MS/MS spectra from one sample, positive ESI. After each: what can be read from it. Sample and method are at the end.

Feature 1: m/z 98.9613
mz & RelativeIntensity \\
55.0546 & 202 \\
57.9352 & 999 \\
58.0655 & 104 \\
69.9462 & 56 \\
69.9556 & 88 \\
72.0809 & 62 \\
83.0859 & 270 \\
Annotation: No formula scored well. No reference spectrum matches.

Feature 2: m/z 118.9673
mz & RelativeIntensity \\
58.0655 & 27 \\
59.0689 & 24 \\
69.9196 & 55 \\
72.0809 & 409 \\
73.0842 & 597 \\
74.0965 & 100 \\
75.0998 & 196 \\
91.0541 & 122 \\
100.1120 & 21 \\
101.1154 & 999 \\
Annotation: No formula scored well. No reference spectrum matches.

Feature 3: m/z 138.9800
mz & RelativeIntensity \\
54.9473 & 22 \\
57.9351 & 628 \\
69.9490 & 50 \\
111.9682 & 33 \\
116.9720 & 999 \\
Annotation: Reads as inorganic or metal-containing ion.

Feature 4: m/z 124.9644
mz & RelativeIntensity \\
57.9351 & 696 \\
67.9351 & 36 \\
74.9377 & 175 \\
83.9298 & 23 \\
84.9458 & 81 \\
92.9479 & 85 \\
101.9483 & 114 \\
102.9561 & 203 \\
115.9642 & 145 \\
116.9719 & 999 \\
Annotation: Reads as inorganic or metal-containing ion.

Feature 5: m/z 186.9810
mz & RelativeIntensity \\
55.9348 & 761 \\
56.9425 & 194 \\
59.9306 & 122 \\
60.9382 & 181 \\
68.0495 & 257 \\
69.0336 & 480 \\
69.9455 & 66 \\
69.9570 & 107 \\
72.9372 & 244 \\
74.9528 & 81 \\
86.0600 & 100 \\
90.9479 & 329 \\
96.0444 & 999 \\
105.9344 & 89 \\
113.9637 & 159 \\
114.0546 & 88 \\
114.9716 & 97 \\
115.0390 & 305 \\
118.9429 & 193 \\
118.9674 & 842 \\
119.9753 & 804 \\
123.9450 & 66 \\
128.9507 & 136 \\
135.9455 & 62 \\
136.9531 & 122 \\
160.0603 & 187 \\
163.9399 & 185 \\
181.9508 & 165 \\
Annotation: Reads as inorganic or metal-containing ion.

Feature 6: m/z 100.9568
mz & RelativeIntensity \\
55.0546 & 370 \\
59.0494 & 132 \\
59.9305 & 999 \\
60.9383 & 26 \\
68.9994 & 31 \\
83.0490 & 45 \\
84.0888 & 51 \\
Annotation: No formula scored well. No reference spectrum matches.

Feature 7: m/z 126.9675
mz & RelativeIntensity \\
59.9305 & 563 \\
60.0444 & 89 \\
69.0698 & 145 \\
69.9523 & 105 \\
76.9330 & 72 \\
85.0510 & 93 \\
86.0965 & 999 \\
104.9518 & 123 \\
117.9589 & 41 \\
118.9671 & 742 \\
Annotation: No formula scored well. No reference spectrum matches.

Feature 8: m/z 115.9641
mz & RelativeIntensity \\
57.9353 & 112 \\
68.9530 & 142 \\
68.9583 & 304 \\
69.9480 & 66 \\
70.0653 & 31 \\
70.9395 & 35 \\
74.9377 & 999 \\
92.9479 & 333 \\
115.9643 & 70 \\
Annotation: Reads as inorganic or metal-containing ion.

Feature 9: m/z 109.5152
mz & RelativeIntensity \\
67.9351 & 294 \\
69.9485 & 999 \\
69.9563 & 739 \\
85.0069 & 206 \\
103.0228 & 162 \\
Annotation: Reads as inorganic or metal-containing ion.

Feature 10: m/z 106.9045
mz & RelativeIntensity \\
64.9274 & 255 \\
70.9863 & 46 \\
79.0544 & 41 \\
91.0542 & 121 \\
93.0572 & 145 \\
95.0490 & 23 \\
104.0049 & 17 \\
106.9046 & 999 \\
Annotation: No formula scored well. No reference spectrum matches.

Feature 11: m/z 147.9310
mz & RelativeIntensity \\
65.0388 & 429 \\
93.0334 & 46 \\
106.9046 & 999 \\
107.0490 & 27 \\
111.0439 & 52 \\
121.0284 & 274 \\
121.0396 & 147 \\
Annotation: No formula scored well. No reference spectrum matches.

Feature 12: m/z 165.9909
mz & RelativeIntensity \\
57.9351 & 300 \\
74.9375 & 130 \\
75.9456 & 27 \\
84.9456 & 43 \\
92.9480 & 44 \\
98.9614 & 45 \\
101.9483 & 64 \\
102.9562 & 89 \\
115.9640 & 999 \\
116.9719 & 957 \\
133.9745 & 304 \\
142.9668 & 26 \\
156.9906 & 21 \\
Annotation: Reads as inorganic or metal-containing ion.

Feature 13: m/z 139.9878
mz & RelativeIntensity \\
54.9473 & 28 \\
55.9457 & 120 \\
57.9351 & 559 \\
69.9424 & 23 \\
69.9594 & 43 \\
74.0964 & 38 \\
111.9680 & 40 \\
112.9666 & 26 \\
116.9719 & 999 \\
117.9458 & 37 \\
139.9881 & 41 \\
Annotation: Reads as inorganic or metal-containing ion.

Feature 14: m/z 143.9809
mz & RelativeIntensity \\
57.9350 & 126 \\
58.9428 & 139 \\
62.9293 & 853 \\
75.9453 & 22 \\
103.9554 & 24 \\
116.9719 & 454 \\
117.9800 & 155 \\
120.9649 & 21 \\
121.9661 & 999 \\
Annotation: Reads as inorganic or metal-containing ion.

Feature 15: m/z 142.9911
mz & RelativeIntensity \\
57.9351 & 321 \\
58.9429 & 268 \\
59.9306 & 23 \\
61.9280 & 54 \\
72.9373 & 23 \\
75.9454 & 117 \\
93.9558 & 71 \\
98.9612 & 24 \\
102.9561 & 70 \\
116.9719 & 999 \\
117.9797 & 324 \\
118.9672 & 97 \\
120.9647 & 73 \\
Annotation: Reads as inorganic or metal-containing ion.

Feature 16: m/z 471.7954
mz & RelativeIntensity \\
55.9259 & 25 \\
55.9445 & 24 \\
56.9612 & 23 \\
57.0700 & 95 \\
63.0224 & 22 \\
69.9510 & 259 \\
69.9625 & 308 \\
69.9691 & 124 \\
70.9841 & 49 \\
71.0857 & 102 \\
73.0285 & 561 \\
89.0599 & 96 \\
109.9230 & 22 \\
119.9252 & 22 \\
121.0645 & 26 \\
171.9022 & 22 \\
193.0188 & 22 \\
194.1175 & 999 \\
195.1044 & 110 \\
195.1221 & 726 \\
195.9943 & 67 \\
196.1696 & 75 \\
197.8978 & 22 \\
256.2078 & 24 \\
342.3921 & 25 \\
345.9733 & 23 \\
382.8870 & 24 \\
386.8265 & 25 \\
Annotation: Low-mass fragments fit 89.0599 C4H9O2+, 73.0285 C3H5O2+, 71.0857 C5H11+, 57.0700 C4H9+. No formula scored well. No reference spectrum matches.

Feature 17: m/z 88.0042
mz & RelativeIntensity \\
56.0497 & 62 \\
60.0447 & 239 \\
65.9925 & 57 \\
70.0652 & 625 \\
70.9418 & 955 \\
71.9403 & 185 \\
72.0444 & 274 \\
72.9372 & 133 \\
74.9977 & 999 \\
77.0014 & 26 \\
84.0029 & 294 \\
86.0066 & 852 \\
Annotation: No formula scored well. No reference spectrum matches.

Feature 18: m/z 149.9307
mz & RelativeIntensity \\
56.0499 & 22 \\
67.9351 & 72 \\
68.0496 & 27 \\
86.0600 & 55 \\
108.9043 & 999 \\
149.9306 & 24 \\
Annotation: Reads as inorganic or metal-containing ion.

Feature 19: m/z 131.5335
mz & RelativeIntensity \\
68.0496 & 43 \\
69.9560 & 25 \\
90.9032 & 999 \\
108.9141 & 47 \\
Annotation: Reads as inorganic or metal-containing ion.
